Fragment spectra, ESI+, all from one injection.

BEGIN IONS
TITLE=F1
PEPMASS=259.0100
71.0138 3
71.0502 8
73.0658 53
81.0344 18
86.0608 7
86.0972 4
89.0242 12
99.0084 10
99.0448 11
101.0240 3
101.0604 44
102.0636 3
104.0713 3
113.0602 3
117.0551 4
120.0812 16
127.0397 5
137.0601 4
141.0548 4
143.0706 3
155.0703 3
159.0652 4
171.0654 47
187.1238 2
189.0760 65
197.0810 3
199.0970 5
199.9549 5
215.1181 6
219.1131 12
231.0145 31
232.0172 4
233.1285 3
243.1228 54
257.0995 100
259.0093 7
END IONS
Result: By mass alone: 99.0084 C4H3O3+, 89.0242 C3H5O3+. Retention time: 179 s.

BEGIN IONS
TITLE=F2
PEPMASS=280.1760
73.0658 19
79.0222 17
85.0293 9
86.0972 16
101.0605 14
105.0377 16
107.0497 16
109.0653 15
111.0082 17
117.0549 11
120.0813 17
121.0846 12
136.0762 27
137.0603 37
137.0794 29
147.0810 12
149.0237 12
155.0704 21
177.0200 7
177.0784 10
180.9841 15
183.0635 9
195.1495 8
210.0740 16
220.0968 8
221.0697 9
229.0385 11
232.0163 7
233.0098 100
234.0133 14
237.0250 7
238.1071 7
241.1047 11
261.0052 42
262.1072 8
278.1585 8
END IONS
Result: Best ion formula, uncertain: C12H26NO6+. A better scan would help confirm this. Retention time: 179 s.

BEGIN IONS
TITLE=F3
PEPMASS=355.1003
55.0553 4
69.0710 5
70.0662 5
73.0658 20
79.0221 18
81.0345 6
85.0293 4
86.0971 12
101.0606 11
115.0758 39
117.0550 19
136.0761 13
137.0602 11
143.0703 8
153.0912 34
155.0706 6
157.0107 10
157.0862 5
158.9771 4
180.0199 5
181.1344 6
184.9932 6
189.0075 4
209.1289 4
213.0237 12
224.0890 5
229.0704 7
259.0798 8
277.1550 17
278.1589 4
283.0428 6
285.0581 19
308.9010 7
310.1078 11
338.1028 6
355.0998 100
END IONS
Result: By mass alone: 117.0550 C5H9O3+, 115.0758 C6H11O2+, 101.0606 C5H9O2+, 86.0971 C5H12N+, 85.0293 C4H5O2+, 81.0345 C5H5O+, 73.0658 C4H9O+, 70.0662 C4H8N+. Retention time: 181 s.

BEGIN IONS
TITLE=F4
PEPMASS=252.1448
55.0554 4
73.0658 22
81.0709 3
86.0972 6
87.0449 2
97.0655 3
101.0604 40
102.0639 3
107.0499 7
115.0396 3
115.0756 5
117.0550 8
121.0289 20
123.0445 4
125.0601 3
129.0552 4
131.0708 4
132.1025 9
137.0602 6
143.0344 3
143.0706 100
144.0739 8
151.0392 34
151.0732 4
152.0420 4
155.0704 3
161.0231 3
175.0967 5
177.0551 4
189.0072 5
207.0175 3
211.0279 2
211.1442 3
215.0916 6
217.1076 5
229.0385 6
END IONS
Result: C10H22NO6+; most likely C10H18O6 as [M+NH4]+. No structure assigned. A better scan would help confirm this. (p = 0.79). Retention time: 181 s.
Peaks: 217.1076 = C10H17O5+; 175.0967 = C8H15O4+; 143.0706 = C7H11O3+; 137.0602 = C8H9O2+; 121.0289 = C7H5O2+; 117.0550 = C5H9O3+; 115.0756 = C6H11O2+; 107.0499 = C7H7O+; 101.0604 = C5H9O2+; 73.0658 = C4H9O+
Structure candidates for C10H18O6 [M+NH4]+, most likely first: 7-(2,3-dihydroxypropoxy)-7-oxoheptanoic acid, O=C(O)CCCCCC(=O)OCC(O)CO (in silico) 9%; O=C(O)CCCCCC(=O)OC(CO)CO (in silico) 3%; none of these 88%

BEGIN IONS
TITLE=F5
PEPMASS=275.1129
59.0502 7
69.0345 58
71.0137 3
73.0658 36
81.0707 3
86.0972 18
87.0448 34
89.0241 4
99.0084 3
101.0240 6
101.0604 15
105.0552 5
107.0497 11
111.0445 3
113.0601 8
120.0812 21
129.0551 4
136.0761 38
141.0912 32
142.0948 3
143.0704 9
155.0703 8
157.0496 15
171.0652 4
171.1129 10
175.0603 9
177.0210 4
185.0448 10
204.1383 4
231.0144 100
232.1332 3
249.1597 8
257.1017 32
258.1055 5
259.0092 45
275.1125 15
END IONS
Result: By mass alone: 120.0812 C8H10N+, 113.0601 C6H9O2+, 107.0497 C7H7O+, 101.0604 C5H9O2+, 101.0240 C4H5O3+, 87.0448 C4H7O2+, 86.0972 C5H12N+, 73.0658 C4H9O+, 69.0345 C4H5O+. Retention time: 181 s.

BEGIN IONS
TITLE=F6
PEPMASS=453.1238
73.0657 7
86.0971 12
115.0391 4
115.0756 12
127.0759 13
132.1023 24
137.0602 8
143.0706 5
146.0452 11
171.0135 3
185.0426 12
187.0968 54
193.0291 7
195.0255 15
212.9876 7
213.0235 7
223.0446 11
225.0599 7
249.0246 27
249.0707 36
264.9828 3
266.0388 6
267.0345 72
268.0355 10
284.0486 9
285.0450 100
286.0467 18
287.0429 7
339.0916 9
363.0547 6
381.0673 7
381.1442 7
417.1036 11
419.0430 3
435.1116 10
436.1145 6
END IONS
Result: Neutral losses: 2 H2O to 417.1036. By mass alone: 127.0759 C7H11O2+, 86.0971 C5H12N+, 73.0657 C4H9O+. Ranked ion formulas (unconfirmed): C20H26N2O6PS+ (score 0.14, explains 96%). Retention time: 182 s.

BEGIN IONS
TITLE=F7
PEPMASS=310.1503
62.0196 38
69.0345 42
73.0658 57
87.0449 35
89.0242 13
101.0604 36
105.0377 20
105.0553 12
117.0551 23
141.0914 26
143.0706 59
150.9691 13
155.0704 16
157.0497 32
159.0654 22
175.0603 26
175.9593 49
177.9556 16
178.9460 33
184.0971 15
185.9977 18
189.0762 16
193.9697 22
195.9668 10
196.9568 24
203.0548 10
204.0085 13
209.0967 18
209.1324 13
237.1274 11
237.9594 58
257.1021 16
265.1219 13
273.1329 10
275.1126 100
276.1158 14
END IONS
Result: By mass alone: 117.0551 C5H9O3+, 105.0553 C4H9O3+, 101.0604 C5H9O2+, 89.0242 C3H5O3+, 87.0449 C4H7O2+, 73.0658 C4H9O+, 69.0345 C4H5O+. Retention time: 178 s.

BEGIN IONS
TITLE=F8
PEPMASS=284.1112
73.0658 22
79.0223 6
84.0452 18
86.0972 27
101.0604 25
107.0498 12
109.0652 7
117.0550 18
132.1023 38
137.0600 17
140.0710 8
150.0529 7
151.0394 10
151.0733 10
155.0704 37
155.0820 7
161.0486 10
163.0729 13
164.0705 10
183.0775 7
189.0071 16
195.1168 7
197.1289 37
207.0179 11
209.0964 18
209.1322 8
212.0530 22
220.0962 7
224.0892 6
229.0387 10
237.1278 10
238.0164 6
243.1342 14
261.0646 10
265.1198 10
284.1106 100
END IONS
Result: Neutral losses: CH2O2 + H2O to 220.0962, C5H7NO3 to 155.0704. By mass alone: 140.0710 C7H10NO2+, 132.1023 C6H14NO2+, 117.0550 C5H9O3+, 109.0652 C7H9O+, 107.0498 C7H7O+, 101.0604 C5H9O2+, 86.0972 C5H12N+, 84.0452 C4H6NO+, 73.0658 C4H9O+. Retention time: 180 s.

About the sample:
Species: Fusarium fujikuroi
MS platform: Q Exactive
Material: culture extract
Medium: low-nitrogen ICI medium (6 mM NH4NO3)
Treatment: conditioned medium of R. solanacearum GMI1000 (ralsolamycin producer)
Data set: Fusarium
